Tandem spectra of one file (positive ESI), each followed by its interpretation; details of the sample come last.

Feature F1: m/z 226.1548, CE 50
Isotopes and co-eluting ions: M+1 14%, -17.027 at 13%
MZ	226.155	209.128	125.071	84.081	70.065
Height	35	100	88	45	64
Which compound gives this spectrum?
Fragments: 209.128 C11H17N2O2+, 125.071 C6H9N2O+, 70.065 C4H8N+. Likely formula C11H19N3O2 ([M+H]+, ion C11H20N3O2+). Likely class: Carboxylic acids and derivatives. (p = 0.82). Retention time: 1167 s.
Ranked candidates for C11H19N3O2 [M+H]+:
- NCCCCC1NC(=O)C2CCCN2C1=O (0.30)
- other (0.70)

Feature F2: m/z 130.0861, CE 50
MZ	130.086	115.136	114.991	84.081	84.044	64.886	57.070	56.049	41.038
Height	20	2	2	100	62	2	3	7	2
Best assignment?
Peaks explained: 84.081 C5H10N+, 84.044 C4H6NO+, 56.049 C3H6N+. Tentatively Pipecolic acid, O=C(O)C1CCCCN1 (C6H11NO2, [M+H]+). Likely class: Carboxylic acids and derivatives. (p = 0.70) The spectrum may be mixed. Retention time: 1167 s.
Ranked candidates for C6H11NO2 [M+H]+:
- Pipecolic acid, O=C(O)C1CCCCN1 (0.70)
- other (0.30)

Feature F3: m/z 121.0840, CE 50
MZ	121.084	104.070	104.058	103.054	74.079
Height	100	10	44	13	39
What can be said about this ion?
Composition C8H10N+; not identified further. What was isolated is the M+1 isotope of that ion. The spectrum may be mixed. Retention time: 1168 s.

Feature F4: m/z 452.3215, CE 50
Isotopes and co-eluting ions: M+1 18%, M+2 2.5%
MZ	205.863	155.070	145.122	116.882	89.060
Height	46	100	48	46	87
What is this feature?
[M+NH4]+ of C22H42O8; probably Bis[2-(2-butoxyethoxy)ethyl] hexandioate, CCCCOCCOCCOC(=O)CCCCC(=O)OCCOCCOCCCC or a near isomer. (p = 0.72). Retention time: 1168 s.
Ranked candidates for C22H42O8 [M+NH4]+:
- Bis[2-(2-butoxyethoxy)ethyl] hexandioate, CCCCOCCOCCOC(=O)CCCCC(=O)OCCOCCOCCCC (0.42)
- other (0.58)

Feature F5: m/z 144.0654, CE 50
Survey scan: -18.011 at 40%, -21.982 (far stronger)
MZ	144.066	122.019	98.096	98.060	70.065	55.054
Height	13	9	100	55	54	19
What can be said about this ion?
Likely formula C6H9NO3 ([M+H]+, ion C6H10NO3+). (p = 0.91). Retention time: 1168 s.
Ranked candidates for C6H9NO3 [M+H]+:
- O=C1CCCC(C(=O)O)N1 (0.13)
- 3-formylpyrrolidine-2-carboxylic acid, O=CC1CCNC1C(=O)O (0.03)
- 5-methyl-4-oxopyrrolidine-2-carboxylic acid, CC1NC(C(=O)O)CC1=O (0.03)
- other (0.81)

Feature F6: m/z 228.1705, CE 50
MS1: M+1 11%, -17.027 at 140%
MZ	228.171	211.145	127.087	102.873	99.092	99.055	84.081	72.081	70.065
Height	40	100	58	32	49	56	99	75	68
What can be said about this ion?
Composition C11H22N3O2+; not identified further. (p = 0.97). Retention time: 1168 s.

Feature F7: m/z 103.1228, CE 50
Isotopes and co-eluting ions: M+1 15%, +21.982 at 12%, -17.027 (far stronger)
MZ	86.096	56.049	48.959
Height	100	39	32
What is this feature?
Likely formula C5H14N2 ([M+H]+, ion C5H15N2+). Likely class: Organonitrogen compounds. (p = 0.85). Retention time: 1169 s.
Ranked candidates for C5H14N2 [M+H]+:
- Cadaverine, NCCCCCN (0.34)
- Dimethylaminopropylamine, CN(C)CCCN (0.07)
- N-Isopropylethylenediamine, CC(C)NCCN (0.06)
- other (0.53)

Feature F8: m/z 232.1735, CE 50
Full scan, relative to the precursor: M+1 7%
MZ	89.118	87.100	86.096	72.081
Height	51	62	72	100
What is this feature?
[M+H]+ of C11H22N2O3; a weak lead is ValylIsoleucine, CCC(C)C(NC(=O)C(N)C(C)C)C(=O)O or something close to it. Likely class: Carboxylic acids and derivatives. What was isolated is the M+1 isotope of that ion. (p = 0.51). Retention time: 1169 s.

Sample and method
Species: Escherichia coli
Mass spectrometer: Thermo Orbitrap Exploris 240
Strain: clinical isolate
Treatment: untreated growth control
Time: 2 h
Material: culture supernatant
Sample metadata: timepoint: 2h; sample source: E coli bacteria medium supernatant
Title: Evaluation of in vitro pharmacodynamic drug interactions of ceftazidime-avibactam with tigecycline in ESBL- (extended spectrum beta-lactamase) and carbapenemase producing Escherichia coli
